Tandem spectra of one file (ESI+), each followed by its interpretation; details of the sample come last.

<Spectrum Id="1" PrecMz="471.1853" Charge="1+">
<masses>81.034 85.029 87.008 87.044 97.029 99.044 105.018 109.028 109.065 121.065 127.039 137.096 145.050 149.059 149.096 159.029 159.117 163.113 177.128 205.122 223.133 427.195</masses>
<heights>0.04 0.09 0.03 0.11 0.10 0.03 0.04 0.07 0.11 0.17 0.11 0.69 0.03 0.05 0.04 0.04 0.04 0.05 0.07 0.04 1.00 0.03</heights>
<label>"" "C4H5O2+" "" "C4H7O2+" "C5H5O2+" "" "C3H5O4+" "C6H5O2+" "C7H9O+" "C8H9O+" "C6H7O3+" "C9H13O+" "" "C9H9O2+" "C10H13O+" "" "C12H15+" "C11H15O+" "C12H17O+" "C13H17O2+" "C13H19O3+" ""</label>
</Spectrum>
Ion formula probably C22H31O11+. Eluted at 158 s.

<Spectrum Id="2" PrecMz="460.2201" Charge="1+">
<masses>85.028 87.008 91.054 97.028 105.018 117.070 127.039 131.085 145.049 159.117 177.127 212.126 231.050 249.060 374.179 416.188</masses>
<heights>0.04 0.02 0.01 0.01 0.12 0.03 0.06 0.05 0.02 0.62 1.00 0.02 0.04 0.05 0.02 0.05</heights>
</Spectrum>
Low-mass fragments fit 159.117 C12H15+, 131.085 C10H11+, 127.039 C6H7O3+, 105.018 C3H5O4+. Ranked ion formulas (unconfirmed): C21H34NO10+ 0.23. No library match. Eluted at 159 s.

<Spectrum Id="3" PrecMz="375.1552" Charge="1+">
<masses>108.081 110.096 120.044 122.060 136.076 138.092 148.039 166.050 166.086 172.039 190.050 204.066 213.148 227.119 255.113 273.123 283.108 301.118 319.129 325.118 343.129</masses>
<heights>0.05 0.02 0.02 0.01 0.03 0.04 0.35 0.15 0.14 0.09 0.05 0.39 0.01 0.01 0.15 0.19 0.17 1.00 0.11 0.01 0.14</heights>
<label>"C7H10N+" "" "" "" "" "C8H12NO+" "C8H6NO2+" "C8H8NO3+" "C9H12NO2+" "C10H6NO2+" "C10H8NO3+ (loss of C9H15NO3)" "C11H10NO3+ (loss of C8H13NO3)" "" "" "C15H15N2O2+ (loss of C4H8O4)" "C15H17N2O3+ (loss of C4H6O3)" "C16H15N2O3+ (loss of C3H8O3)" "C16H17N2O4+ (loss of C3H6O2)" "C16H19N2O5+ (loss of C3H4O)" "" "C18H19N2O5+ (loss of CH4O)"</label>
</Spectrum>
C19H23N2O6+; most likely C19H22N2O6 as [M+H]+. No structure assigned. Eluted at 160 s.

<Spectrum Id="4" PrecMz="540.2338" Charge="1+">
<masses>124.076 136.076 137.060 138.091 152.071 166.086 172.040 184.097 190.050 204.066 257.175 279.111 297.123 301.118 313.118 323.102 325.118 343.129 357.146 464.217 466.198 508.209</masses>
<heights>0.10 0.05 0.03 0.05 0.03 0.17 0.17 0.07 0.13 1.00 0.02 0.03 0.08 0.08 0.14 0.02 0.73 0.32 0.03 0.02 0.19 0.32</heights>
<label>"C7H10NO+" "C8H10NO+" "" "C8H12NO+" "" "C9H12NO2+" "C10H6NO2+" "C9H14NO3+" "C10H8NO3+" "C11H10NO3+" "" "" "C17H17N2O3+" "C16H17N2O4+" "C17H17N2O4+" "" "C18H17N2O4+" "C18H19N2O5+ (loss of C10H15NO3)" "" "" "C25H28N3O6+ (loss of C3H6O2)" "C27H30N3O7+ (loss of CH4O)"</label>
</Spectrum>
Ion formula probably C28H34N3O8+. Eluted at 161 s.

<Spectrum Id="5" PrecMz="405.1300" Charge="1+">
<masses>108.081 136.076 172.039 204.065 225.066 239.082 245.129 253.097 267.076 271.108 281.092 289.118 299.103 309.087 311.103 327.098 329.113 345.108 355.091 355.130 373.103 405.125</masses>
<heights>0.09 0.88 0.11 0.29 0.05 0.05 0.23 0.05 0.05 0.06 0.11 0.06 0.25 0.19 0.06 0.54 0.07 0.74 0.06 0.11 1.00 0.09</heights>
<label>"C7H10N+" "C8H10NO+" "C10H6NO2+" "C11H10NO3+" "C13H9N2O2+ (loss of C6H12O6)" "C14H11N2O2+ (loss of C5H10O6)" "C14H17N2O2+ (loss of C5H4O6)" "C15H13N2O2+ (loss of C4H8O6)" "C15H11N2O3+ (loss of C4H10O5)" "C15H15N2O3+ (loss of C4H6O5)" "C16H13N2O3+ (loss of C3H8O5)" "C15H17N2O4+ (loss of C4H4O4)" "C16H15N2O4+ (loss of C3H6O4)" "C17H13N2O4+ (loss of C2H8O4)" "C17H15N2O4+ (loss of C2H6O4)" "C17H15N2O5+ (loss of C2H6O3)" "C17H17N2O5+ (loss of C2H4O3)" "C17H17N2O6+ (loss of C2H4O2)" "C18H15N2O6+ (loss of CH6O2)" "" "C18H17N2O7+ (loss of CH4O)" "precursor"</label>
</Spectrum>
C19H21N2O8+; most likely C19H20N2O8 as [M+H]+. No structure assigned. A better scan would help confirm this. Eluted at 162 s.

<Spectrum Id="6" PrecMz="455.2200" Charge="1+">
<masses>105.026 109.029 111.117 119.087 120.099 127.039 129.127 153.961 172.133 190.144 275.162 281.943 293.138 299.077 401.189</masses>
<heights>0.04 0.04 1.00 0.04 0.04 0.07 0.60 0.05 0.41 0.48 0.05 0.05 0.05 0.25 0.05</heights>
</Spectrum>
Low-mass fragments fit 129.127 C8H17O+, 127.039 C6H7O3+, 111.117 C8H15+. No confident formula. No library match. Eluted at 162 s.

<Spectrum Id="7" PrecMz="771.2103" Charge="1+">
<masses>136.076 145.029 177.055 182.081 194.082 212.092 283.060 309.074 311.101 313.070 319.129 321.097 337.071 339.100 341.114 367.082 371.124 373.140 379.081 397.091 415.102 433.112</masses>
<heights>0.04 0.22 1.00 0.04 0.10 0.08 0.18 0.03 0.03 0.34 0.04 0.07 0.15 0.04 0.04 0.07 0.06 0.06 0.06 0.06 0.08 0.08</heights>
<label>"" "C9H5O2+" "C10H9O3+" "" "" "" "C16H11O5+" "" "" "C17H13O6+" "" "C16H17O7+" "C19H13O6+" "" "" "C20H15O7+" "" "" "C21H15O7+" "C21H17O8+" "C21H19O9+" "C21H21O10+"</label>
</Spectrum>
Composition C37H39O18+; not identified further. Class: Flavonoids. A better scan would help confirm this. Eluted at 163 s.

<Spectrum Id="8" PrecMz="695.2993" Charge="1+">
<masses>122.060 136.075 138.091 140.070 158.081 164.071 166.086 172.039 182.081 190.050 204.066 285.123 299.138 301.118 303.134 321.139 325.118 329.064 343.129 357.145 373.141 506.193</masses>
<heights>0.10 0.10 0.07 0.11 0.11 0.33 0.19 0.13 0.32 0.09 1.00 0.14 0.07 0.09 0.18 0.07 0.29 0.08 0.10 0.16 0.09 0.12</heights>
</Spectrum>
Low-mass fragments fit 158.081 C7H12NO3+, 138.091 C8H12NO+, 122.060 C7H8NO+. Ranked ion formulas (unconfirmed): C28H47N4O16+ 0.36. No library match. Eluted at 163 s.

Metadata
Source: Cucumis melo
Mass spectrometer: q-exactive
Sample metadata: treatment: untreated seeds (control); time: 45 days plant; material: leaf
Study: Bacterized plants 2 - control and 3610
Repository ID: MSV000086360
